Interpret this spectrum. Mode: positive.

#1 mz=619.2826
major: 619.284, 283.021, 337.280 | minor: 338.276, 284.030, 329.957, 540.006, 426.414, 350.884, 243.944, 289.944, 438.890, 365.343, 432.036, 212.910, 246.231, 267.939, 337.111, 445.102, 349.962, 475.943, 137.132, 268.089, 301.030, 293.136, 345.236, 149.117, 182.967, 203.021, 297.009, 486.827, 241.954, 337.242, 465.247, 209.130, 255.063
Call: Tentatively the lipid LPI 18:2 (C27H49O12P, [M+Na]+). Another ion of the same compound would help confirm this. Retention 6.6 min.
Annotated peaks: 137.132 C10H17+; 149.117 C7H17O3+; 182.967 CH5NaO7P+; 293.136 C14H22NaO5+; 619.284 C27H49NaO12P+ (precursor)

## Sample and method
Organism: Citrus sinensis
Acquired on: maXis 4G
Preparation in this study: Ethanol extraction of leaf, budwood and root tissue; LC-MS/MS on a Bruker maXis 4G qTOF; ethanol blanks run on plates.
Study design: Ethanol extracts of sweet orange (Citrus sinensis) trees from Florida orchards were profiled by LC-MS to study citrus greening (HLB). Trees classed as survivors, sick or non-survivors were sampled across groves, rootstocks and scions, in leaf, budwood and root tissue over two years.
Strain: Valencia scion
Setting: orchard grove
Disease rating: 2.5
Genotype: rootstock Swingle
Material: Budwood
Extract: ethanol
Project: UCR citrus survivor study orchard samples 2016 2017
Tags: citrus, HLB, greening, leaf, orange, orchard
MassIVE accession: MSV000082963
